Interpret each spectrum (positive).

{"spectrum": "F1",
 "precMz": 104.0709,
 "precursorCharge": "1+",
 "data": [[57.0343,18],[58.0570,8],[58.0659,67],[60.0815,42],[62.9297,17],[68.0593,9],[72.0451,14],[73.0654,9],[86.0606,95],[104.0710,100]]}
Mass differences fit H2O to 86.0606, CH4O to 72.0451, CO2 to 60.0815, CH2O2 to 58.0659. Peaks explained: 86.0606 C4H8NO+, 60.0815 C3H10N+, 58.0659 C3H8N+. [M+H]+ of C4H9NO2; best candidate, uncertain: 3-aminoisobutanoic acid, CC(CN)C(=O)O. Likely class: Carboxylic acids and derivatives. Retention 12.6 min. Collision energy 35.
Candidates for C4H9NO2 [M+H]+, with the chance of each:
  3-aminoisobutanoic acid, CC(CN)C(=O)O: 69%
  other: 31%

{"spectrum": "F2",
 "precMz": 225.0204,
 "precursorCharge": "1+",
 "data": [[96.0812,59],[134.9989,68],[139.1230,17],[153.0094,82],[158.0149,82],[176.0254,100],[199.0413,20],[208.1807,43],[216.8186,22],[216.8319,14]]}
Not annotated. Retention 12.6 min. Collision energy 35.

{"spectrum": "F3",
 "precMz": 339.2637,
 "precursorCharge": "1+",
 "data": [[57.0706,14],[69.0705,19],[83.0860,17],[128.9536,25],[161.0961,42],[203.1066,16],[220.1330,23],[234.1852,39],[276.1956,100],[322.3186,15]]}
Low-mass fragments fit 83.0860 C6H11+, 69.0705 C5H9+. Retention 8.2 min. Collision energy 35.

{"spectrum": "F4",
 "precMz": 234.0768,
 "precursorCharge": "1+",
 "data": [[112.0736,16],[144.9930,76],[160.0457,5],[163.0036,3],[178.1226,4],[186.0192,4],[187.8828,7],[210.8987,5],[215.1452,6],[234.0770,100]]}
Assigned ions: 163.0036 C3H8NaO4S+, 144.9930 C3H6NaO3S+, 112.0736 C4H11NNaO+. [M+Na]+ of C7H17NO4S; best candidate, uncertain: C[N+](C)(CCO)CCCS(=O)(=O)[O-]. Likely class: Organic sulfonic acids and derivatives. Retention 8.1 min. Collision energy 35.
Candidates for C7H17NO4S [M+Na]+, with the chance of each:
  C[N+](C)(CCO)CCCS(=O)(=O)[O-]: 53%
  other: 47%

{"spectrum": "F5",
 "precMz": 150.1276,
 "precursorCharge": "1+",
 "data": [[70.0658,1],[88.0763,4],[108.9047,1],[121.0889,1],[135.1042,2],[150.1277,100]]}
Ion formula C10H16N+; adduct and structure open. Retention 7.4 min. Collision energy 35.

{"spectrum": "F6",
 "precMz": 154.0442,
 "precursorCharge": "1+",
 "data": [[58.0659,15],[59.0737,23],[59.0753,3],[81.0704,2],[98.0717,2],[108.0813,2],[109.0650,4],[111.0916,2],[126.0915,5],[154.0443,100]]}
Low-mass fragments fit 109.0650 C7H9O+, 81.0704 C6H9+. Retention 7.4 min. Collision energy 35.

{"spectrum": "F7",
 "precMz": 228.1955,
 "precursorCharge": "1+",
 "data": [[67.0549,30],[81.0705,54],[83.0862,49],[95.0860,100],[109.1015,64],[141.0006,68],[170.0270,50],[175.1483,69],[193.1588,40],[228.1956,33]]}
Mass differences fit H2O + NH3 to 193.1588. Ion C13H26NO2+, likely [M+H]+ of C13H25NO2; structure open. Retention 6.4 min. Collision energy 35.
Candidates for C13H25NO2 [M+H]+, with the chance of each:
  13-aminotridec-8-enoic acid, NCCCCC=CCCCCCCC(=O)O: 33%
  other: 67%

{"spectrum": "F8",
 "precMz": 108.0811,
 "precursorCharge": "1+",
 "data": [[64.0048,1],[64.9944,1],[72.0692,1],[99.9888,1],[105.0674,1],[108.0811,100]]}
Tentative composition C7H10N+. This scan alone may not settle the call. Retention 9.2 min. Collision energy 35.

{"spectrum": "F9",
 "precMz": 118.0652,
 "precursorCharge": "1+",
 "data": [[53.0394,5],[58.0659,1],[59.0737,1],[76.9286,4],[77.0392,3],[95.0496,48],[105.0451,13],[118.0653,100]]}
Peaks explained: 77.0392 C6H5+, 53.0394 C4H5+. Tentative composition C8H8N+. Retention 10.4 min. Collision energy 35.

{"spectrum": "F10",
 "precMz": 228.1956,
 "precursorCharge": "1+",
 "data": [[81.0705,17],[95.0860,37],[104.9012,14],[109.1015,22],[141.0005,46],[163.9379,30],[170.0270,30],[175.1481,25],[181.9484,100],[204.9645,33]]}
Fragments: 175.1481 C13H19+, 109.1015 C8H13+, 95.0860 C7H11+, 81.0705 C6H9+. Tentative composition C13H26NO2+. Some main peaks are unassigned, so the spectrum may be mixed. The spectrum may be mixed. Retention 9.7 min. Collision energy 35.

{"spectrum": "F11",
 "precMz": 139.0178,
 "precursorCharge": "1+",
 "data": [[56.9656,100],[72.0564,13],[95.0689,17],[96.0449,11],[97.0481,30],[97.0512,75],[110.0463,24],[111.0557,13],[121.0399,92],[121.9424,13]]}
Likely calcium adduct ion: CaC4H7N2O+. This scan alone may not settle the call. Retention 7.4 min. Collision energy 35.

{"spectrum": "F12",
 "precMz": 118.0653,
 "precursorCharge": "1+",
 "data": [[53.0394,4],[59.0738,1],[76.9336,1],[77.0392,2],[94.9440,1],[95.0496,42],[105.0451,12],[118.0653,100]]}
Fragments: 77.0392 C6H5+, 53.0394 C4H5+. Tentative composition C8H8N+. Retention 11.9 min. Collision energy 35.

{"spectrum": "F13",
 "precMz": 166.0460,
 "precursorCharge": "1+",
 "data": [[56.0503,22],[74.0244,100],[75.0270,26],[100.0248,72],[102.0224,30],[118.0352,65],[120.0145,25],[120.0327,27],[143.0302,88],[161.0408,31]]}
Likely magnesium adduct ion: MgC5H8N3O2+. The spectrum may be mixed. Retention 10.5 min. Collision energy 35.

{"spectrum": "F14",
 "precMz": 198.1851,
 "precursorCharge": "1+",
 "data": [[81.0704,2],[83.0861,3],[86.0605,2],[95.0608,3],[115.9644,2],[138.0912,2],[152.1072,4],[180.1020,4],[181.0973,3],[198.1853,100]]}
Fragments: 86.0605 C4H8NO+, 83.0861 C6H11+, 81.0704 C6H9+. Tentative composition C12H24NO+. Retention 7.3 min. Collision energy 35.

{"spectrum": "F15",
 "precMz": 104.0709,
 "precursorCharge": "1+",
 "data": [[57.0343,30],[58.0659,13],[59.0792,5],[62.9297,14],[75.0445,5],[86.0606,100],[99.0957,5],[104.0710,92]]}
Mass differences fit H2O to 86.0606, CH2O2 to 58.0659. Main product ions: 86.0606 C4H8NO+, 75.0445 C3H7O2+, 58.0659 C3H8N+, 57.0343 C3H5O+. Likely 3-aminoisobutanoic acid, CC(CN)C(=O)O (C4H9NO2, [M+H]+). Retention 8.1 min. Collision energy 35.
Candidates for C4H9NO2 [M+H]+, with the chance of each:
  3-aminoisobutanoic acid, CC(CN)C(=O)O: 79%
  other: 21%

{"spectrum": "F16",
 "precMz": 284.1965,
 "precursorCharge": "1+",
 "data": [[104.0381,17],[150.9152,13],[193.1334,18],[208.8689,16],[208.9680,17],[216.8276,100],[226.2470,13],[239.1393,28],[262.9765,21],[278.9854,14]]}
Reads as inorganic or metal-containing ion. This scan alone may not settle the call. Retention 12.4 min. Collision energy 35.

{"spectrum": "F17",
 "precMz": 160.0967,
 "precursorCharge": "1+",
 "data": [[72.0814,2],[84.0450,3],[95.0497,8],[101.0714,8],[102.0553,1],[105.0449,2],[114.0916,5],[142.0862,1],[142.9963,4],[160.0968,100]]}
Mass differences fit H2O to 142.0862, CH2O2 to 114.0916. Main product ions: 114.0916 C6H12NO+, 95.0497 C6H7O+. Ion C7H14NO3+, likely [M+H]+ of C7H13NO3; structure open. Retention 8.2 min. Collision energy 35.

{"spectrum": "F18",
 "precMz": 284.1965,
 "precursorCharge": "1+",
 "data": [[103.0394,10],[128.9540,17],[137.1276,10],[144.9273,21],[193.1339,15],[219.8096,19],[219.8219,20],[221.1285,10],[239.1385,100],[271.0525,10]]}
Mass differences fit C2H7N to 239.1385, C3H9NO2 to 193.1339. Tentative composition C14H26N3O3+. This scan alone may not settle the call. Retention 8.7 min. Collision energy 35.

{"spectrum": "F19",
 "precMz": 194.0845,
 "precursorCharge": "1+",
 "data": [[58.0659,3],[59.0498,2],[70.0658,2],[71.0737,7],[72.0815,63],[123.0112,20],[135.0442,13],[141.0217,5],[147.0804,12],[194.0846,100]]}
Tentative composition C7H16NO3S+. Retention 6.0 min. Collision energy 35.

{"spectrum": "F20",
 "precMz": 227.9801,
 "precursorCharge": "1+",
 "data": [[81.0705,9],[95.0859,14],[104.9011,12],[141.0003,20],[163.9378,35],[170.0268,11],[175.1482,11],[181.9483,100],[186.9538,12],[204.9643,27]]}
Unassigned. Retention 9.5 min. Collision energy 35.

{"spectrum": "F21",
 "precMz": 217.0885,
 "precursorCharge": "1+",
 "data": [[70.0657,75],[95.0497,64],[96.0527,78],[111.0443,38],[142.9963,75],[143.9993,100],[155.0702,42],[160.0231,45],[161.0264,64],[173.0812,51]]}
Mass differences fit C4H8 to 161.0264. Low-mass fragments fit 155.0702 C8H11O3+, 111.0443 C6H7O2+, 95.0497 C6H7O+. The spectrum may be mixed. Retention 9.6 min. Collision energy 35.

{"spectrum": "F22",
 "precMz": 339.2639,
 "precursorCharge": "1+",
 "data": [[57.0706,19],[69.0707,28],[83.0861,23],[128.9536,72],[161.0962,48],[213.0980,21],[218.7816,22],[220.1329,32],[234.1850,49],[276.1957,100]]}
Low-mass fragments fit 83.0861 C6H11+. Retention 7.4 min. Collision energy 35.

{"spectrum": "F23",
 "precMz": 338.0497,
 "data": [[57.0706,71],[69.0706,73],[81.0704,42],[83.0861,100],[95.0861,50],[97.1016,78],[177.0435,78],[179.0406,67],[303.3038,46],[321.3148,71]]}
Low-mass fragments fit 97.1016 C7H13+, 95.0861 C7H11+, 83.0861 C6H11+. Retention 11.1 min. Collision energy 35.

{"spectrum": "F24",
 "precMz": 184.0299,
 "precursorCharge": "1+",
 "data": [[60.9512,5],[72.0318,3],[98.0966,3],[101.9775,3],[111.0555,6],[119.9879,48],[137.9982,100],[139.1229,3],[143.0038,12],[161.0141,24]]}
Likely iron adduct ion: FeC6H12N2O+. This scan alone may not settle the call. Retention 10.3 min. Collision energy 35.

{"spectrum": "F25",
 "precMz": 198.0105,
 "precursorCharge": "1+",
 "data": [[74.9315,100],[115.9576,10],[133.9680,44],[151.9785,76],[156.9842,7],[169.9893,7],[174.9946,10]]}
Reads as inorganic or metal-containing ion. Retention 11.1 min. Collision energy 35.

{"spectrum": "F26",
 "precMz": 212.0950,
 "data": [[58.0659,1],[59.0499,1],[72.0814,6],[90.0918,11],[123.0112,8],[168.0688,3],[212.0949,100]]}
Main product ions: 123.0112 C3H7O3S+, 90.0918 C4H12NO+, 72.0814 C4H10N+. Ion formula C7H18NO4S+; adduct and structure open. Likely class: Organic sulfonic acids and derivatives. Retention 8.8 min. Collision energy 35.
Candidates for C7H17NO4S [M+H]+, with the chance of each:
  C[N+](C)(CCO)CCCS(=O)(=O)[O-]: 30%
  other: 70%

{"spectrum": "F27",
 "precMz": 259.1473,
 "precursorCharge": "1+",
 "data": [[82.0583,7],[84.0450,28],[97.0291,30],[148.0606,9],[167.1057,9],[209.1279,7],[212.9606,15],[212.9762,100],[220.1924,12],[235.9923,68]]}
Low-mass fragments fit 97.0291 C5H5O2+, 84.0450 C4H6NO+. Retention 12.0 min. Collision energy 35.

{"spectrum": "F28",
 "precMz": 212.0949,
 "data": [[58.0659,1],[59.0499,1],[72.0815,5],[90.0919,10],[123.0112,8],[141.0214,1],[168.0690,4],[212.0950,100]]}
Main product ions: 123.0112 C3H7O3S+, 90.0919 C4H12NO+. Ion formula C7H18NO4S+; adduct and structure open. Likely class: Organic sulfonic acids and derivatives. Retention 6.4 min. Collision energy 35.
Candidates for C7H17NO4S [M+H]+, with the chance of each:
  C[N+](C)(CCO)CCCS(=O)(=O)[O-]: 30%
  other: 70%

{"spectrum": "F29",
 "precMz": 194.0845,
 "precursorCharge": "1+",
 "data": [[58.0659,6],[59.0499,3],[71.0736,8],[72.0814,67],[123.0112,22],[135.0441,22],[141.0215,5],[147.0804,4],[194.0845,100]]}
Peaks explained: 123.0112 C3H7O3S+, 72.0814 C4H10N+, 58.0659 C3H8N+. Tentative composition C7H16NO3S+. Retention 8.9 min. Collision energy 35.

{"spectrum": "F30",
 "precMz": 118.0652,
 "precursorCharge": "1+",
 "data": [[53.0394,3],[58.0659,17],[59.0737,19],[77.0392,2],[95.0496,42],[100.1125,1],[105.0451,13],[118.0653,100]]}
Tentative composition C8H8N+. Retention 7.4 min. Collision energy 35.

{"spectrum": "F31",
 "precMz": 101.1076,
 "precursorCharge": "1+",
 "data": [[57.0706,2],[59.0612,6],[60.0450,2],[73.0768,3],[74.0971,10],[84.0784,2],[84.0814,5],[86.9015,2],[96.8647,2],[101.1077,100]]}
Mass differences fit NH3 to 84.0814, HCN to 74.0971, C2H4 to 73.0768, C3H6 to 59.0612. Ion C5H13N2+, likely [M+H]+ of C5H12N2; structure open. Likely class: Organonitrogen compounds. This scan alone may not settle the call. Retention 8.2 min. Collision energy 35.

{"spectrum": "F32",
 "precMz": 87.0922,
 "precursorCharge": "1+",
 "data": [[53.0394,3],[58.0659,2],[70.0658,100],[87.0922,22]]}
Mass differences fit NH3 to 70.0658. Ion C4H11N2+, likely [M+H]+ of C4H10N2; structure open. Retention 8.9 min. Collision energy 35.
Candidates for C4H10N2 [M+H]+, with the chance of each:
  2-methylprop-1-ene-1,1-diamine, CC(C)=C(N)N: 11%
  1-imino-2-methylpropan-2-amine, CC(C)(N)C=N: 4%
  but-3-ene-1,1-diamine, C=CCC(N)N: 4%
  2-(methylideneamino)propan-2-amine, C=NC(C)(C)N: 4%
  pyrrolidin-3-amine, NC1CCNC1: 3%
  other: 74%

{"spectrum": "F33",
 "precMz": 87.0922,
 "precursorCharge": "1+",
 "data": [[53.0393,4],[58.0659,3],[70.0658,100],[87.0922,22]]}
Mass differences fit NH3 to 70.0658. Ion C4H11N2+, likely [M+H]+ of C4H10N2; structure open. Retention 8.1 min. Collision energy 35.

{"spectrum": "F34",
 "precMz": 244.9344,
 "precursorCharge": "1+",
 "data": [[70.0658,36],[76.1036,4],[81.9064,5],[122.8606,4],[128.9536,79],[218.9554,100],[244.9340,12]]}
Reads as inorganic or metal-containing ion. This scan alone may not settle the call. Retention 12.7 min. Collision energy 35.

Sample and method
Acquired on: Q Exactive
Time: 6 hours
Dose: 90 nM
Setting: Puget Sound seawater, 8 m depth, summer
Treatment: 13C7,15N-labelled homarine
Method: HILIC positive mode DDA
Latitude and longitude as deposited: 48.15 N, 123.01 W
Material: marine particulate matter on filter
Data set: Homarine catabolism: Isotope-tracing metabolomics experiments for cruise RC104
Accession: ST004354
